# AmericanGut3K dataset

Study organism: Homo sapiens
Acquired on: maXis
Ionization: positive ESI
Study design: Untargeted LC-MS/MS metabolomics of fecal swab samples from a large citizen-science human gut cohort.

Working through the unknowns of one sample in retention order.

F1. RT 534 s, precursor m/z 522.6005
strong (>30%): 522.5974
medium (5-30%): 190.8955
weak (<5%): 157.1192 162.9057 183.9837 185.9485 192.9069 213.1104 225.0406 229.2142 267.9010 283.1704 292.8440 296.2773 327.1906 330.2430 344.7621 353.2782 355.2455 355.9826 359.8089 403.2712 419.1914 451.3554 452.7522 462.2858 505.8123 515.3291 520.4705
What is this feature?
Ion formula probably C36H76N+. A better scan would help confirm this.

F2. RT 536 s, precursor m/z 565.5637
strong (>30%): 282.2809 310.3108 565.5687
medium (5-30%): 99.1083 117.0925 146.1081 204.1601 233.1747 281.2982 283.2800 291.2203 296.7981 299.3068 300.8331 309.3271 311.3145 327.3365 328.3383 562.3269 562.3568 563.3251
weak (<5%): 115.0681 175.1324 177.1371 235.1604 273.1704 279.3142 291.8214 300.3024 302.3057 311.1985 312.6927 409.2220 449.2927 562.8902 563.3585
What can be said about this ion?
Ion formula C36H73N2O2+; adduct and structure open. A better scan would help confirm this.

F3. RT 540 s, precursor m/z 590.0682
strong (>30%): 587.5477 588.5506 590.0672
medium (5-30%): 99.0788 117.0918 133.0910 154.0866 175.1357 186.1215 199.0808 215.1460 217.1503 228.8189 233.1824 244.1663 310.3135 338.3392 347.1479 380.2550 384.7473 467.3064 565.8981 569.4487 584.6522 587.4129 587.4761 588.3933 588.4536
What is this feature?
Reads as inorganic or metal-containing ion.

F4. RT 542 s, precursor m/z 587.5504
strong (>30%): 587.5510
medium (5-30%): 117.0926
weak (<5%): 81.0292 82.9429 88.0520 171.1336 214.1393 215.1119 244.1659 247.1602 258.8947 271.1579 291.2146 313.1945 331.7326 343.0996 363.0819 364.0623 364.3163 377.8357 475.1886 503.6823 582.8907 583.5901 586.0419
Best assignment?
Ion formula probably C36H72N2NaO2+. Another ion of the same compound would help confirm this.

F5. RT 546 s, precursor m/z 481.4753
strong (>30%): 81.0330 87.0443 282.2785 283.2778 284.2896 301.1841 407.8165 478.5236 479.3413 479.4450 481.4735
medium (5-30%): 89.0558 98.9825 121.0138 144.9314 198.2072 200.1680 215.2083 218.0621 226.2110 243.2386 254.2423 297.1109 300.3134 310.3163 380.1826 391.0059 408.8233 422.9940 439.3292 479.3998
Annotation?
Ion formula probably C30H61N2O2+. A better scan would help confirm this.

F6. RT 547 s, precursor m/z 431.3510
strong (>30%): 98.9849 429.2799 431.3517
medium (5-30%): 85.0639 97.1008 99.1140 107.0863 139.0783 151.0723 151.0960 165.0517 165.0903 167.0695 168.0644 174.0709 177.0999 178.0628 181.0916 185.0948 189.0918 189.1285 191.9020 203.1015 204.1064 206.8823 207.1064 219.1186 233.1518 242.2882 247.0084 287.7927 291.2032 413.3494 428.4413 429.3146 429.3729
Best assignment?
Ion formula probably C28H47O3+. A better scan would help confirm this.

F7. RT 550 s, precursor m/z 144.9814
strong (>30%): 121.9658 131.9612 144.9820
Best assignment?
Reads as inorganic or metal-containing ion.

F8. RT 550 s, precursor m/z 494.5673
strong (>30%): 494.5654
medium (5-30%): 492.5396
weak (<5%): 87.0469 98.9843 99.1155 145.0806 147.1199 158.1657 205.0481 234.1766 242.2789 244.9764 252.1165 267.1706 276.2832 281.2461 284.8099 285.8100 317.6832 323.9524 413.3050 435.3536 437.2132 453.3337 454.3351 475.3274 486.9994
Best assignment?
Ion formula probably C34H72N+. A better scan would help confirm this.

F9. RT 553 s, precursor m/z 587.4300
strong (>30%): 117.0900 [C6H13O2+]
medium (5-30%): 84.0433 87.0439 [C4H7O2+] 101.0956 [C6H13O+] 137.0962 [C9H13O+] 146.1130 157.1248 175.1393 176.1275 185.1176 [C10H17O3+] 204.1579 233.1757 [C12H25O4+] 291.2248 312.3000 320.0641 320.2408 353.2394 353.8959 367.2837 [C22H39O4+] 367.8101 368.2756 373.2224 402.0840 419.0049 447.2787 449.3306 451.3769 [C28H51O4+ (loss of C8H8O2)] 453.3384 540.9031 569.4470 581.3922 584.3760 584.4581 585.3726 585.9067
Which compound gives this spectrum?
Ion formula probably C36H59O6+. A better scan would help confirm this.

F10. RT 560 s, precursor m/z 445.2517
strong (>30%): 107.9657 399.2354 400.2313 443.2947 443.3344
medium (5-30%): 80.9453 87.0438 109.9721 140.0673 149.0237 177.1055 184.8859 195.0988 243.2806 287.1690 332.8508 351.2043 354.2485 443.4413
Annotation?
Precursor loses CH3NO to 400.2313. By mass alone: 87.0438 C4H7O2+.

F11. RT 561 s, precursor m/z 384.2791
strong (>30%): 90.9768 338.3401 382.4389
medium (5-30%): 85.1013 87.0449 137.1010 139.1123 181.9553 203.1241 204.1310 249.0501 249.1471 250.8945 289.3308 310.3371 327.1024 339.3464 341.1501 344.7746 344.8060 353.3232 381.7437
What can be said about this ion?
By mass alone: 139.1123 C9H15O+, 87.0449 C4H7O2+, 85.1013 C6H13+.

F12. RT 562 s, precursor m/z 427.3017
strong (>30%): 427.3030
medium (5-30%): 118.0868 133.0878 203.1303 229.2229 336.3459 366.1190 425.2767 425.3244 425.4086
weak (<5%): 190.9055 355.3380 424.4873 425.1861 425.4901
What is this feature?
Ion formula probably C22H44NaO6+. A better scan would help confirm this.

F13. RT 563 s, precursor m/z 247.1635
strong (>30%): 124.0873
medium (5-30%): 80.9498 107.0618 125.0897 147.0854 148.0888 [C10H12O+•] 165.1043 206.1367 247.1630 [C11H23N2O4+ precursor]
Annotation?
Ion formula probably C11H23N2O4+. A better scan would help confirm this.

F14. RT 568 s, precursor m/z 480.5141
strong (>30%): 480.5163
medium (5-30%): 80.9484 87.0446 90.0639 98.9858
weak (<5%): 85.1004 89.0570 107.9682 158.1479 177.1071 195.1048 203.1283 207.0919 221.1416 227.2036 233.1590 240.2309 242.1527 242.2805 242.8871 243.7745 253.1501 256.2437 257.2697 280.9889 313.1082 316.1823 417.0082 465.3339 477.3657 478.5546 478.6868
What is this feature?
Ion formula probably C32H66NO+. A better scan would help confirm this.

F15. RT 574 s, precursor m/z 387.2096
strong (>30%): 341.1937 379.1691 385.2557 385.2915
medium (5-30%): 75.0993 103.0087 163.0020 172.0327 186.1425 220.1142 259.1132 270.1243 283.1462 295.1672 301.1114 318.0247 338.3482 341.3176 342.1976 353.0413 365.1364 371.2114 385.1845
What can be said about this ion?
Ion formula probably C22H31N2O2S+. A better scan would help confirm this.
